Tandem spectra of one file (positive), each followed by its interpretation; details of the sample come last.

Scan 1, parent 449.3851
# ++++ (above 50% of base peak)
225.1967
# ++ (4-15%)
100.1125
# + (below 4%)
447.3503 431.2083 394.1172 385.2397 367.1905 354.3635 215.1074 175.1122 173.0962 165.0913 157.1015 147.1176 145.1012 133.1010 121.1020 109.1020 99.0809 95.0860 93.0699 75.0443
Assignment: Possibly a dimer of the ion at 225.1967. Small ions: 100.1125 C6H14N+. Formula: undetermined. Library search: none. RT = 506 s

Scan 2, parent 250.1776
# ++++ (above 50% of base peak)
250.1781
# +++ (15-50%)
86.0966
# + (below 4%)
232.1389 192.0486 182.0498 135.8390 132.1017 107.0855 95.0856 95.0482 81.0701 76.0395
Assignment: Small ions: 86.0966 C5H12N+, 81.0701 C6H9+, 76.0395 C2H6NO2+. Possible markers: 86.0966 (leucine or isoleucine immonium). Formula: undetermined. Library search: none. RT = 489 s

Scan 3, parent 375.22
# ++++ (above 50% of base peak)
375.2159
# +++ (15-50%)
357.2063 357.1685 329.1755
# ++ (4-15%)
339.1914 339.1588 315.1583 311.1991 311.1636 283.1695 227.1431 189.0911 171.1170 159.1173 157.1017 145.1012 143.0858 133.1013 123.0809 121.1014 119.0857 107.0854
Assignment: Small ions: 171.1170 C13H15+, 121.1014 C9H13+, 119.0857 C9H11+. Formula: undetermined. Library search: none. RT = 445 s

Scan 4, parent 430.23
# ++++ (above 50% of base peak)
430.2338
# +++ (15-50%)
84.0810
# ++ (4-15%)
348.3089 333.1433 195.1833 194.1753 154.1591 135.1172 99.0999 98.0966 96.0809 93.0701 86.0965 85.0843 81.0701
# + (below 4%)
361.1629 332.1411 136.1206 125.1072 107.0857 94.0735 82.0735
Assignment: Small ions: 98.0966 C6H12N+, 84.0810 C5H10N+, 81.0701 C6H9+. Possible markers: 84.0810 (lysine or pipecolate immonium). Formula: undetermined. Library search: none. RT = 501 s

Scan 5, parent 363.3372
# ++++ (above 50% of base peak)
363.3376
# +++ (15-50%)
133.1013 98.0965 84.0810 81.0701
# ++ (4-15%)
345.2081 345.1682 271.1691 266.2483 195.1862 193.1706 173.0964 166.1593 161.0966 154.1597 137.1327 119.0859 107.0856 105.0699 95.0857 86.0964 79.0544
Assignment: Small ions: 98.0965 C6H12N+, 84.0810 C5H10N+, 81.0701 C6H9+. Possible markers: 84.0810 (lysine or pipecolate immonium). Formula: undetermined. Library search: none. RT = 543 s

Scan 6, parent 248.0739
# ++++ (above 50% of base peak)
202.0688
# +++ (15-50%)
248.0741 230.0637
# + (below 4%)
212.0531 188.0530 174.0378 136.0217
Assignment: Formula: undetermined. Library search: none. RT = 521 s

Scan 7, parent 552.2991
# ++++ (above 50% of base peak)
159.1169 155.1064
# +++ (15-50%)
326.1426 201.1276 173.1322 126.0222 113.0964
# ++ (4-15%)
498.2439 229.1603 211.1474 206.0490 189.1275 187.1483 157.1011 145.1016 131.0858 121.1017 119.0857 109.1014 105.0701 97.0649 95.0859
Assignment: Small ions: 173.1322 C13H17+, 159.1169 C12H15+, 113.0964 C7H13O+. Formula: undetermined. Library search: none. RT = 495 s

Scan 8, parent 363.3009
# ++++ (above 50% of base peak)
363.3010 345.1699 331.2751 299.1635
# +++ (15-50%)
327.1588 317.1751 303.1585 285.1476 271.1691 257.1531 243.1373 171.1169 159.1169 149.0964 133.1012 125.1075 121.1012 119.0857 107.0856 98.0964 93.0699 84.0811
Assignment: Small ions: 119.0857 C9H11+, 98.0964 C6H12N+, 84.0811 C5H10N+. Possible markers: 84.0811 (lysine or pipecolate immonium). Formula: undetermined. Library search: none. RT = 475 s

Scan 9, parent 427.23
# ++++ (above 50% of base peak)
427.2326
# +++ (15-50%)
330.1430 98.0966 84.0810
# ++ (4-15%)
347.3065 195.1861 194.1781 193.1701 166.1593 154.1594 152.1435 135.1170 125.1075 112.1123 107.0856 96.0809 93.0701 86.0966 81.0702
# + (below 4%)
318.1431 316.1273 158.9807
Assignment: Small ions: 98.0966 C6H12N+, 84.0810 C5H10N+, 81.0702 C6H9+. Possible markers: 84.0810 (lysine or pipecolate immonium). Formula: undetermined. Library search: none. RT = 500 s

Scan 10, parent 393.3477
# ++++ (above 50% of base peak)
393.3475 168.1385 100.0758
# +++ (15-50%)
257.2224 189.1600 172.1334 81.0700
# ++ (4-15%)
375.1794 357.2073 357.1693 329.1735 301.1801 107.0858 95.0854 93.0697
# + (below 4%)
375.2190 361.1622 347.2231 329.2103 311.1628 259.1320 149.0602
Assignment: Small ions: 172.1334 C9H18NO2+, 168.1385 C10H18NO+, 100.0758 C5H10NO+. Formula: undetermined. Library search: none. RT = 488 s

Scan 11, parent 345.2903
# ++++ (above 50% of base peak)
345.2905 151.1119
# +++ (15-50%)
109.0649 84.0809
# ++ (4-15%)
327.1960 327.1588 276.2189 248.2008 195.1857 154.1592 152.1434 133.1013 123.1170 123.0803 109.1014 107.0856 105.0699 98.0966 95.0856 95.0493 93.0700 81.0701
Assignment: Small ions: 151.1119 C10H15O+, 109.0649 C7H9O+, 84.0809 C5H10N+. Possible markers: 84.0809 (lysine or pipecolate immonium). Formula: undetermined. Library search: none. RT = 496 s

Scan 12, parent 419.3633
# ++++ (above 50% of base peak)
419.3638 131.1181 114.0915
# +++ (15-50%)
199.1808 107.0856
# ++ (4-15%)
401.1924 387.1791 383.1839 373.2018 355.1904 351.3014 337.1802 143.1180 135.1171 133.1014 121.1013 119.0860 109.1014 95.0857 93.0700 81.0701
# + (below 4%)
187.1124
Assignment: Small ions: 131.1181 C6H15N2O+, 114.0915 C6H12NO+, 107.0856 C8H11+. Formula: undetermined. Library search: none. RT = 464 s

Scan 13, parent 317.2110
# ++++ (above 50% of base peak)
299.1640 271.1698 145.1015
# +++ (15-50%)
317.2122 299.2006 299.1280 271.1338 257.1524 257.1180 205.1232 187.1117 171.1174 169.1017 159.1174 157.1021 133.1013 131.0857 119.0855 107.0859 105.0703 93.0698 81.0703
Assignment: Small ions: 159.1174 C12H15+, 119.0855 C9H11+, 105.0703 C8H9+. Formula: undetermined. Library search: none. RT = 445 s

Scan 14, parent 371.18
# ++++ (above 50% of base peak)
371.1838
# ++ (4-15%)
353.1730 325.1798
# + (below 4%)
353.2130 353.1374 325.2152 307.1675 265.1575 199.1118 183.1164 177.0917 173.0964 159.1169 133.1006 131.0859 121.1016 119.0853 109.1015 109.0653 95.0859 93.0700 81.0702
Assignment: Small ions: 121.1016 C9H13+, 109.1015 C8H13+, 95.0859 C7H11+. Formula: undetermined. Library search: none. RT = 483 s

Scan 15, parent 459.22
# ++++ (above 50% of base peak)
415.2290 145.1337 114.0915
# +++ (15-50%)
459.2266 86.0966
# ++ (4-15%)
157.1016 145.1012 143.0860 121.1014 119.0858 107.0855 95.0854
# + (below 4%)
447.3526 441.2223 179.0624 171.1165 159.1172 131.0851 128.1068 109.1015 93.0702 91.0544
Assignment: Small ions: 145.1337 C7H17N2O+, 114.0915 C6H12NO+, 86.0966 C5H12N+. Possible markers: 86.0966 (leucine or isoleucine immonium). Formula: undetermined. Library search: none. RT = 550 s

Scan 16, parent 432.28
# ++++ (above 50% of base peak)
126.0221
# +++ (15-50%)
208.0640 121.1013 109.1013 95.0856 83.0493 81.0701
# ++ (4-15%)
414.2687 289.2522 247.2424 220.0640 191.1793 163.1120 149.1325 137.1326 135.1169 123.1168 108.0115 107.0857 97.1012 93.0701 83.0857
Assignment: Small ions: 109.1013 C8H13+, 95.0856 C7H11+, 81.0701 C6H9+. Formula: undetermined. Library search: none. RT = 466 s

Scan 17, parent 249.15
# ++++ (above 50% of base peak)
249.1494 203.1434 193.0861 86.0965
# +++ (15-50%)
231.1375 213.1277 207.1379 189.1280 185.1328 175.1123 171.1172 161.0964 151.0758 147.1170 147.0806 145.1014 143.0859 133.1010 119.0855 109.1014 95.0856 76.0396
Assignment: Small ions: 133.1010 C10H13+, 119.0855 C9H11+, 95.0856 C7H11+. Formula: undetermined. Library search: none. RT = 482 s

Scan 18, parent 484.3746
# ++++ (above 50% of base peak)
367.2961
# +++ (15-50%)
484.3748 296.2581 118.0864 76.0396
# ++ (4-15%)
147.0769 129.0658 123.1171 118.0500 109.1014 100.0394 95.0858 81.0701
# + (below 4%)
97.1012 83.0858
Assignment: Small ions: 118.0864 C5H12NO2+, 100.0394 C4H6NO2+, 76.0396 C2H6NO2+. Formula: undetermined. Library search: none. RT = 456 s

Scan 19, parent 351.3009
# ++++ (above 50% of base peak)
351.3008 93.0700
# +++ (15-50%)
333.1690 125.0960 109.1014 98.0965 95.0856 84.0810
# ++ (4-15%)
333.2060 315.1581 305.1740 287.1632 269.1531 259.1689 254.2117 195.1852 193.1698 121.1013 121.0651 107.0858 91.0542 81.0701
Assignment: Small ions: 95.0856 C7H11+, 93.0700 C7H9+, 84.0810 C5H10N+. Possible markers: 84.0810 (lysine or pipecolate immonium). Formula: undetermined. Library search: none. RT = 455 s

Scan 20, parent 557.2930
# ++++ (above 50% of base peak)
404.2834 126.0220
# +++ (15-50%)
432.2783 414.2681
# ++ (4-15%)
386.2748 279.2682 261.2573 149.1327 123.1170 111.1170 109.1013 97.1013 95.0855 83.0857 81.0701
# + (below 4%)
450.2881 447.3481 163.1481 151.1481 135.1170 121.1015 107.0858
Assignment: Small ions: 109.1013 C8H13+, 95.0855 C7H11+, 81.0701 C6H9+. Formula: undetermined. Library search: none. RT = 443 s

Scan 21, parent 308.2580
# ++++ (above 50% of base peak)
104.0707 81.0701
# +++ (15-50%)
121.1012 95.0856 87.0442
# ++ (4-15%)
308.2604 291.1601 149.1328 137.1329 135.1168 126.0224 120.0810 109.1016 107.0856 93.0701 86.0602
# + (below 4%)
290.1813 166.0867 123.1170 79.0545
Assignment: Small ions: 104.0707 C4H10NO2+, 95.0856 C7H11+, 81.0701 C6H9+. Formula: undetermined. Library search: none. RT = 533 s

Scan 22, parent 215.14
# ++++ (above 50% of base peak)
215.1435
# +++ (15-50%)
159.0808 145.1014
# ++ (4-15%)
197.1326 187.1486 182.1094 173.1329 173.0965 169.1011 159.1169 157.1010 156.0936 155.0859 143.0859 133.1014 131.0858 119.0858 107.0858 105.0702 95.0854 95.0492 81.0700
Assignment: Small ions: 119.0858 C9H11+, 105.0702 C8H9+, 95.0492 C6H7O+. Formula: undetermined. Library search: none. RT = 532 s

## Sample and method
Source given for the study: environmental samples
Acquired on: Q Exactive
Method: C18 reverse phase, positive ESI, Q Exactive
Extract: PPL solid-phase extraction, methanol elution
Material: seawater dissolved organic matter
Study: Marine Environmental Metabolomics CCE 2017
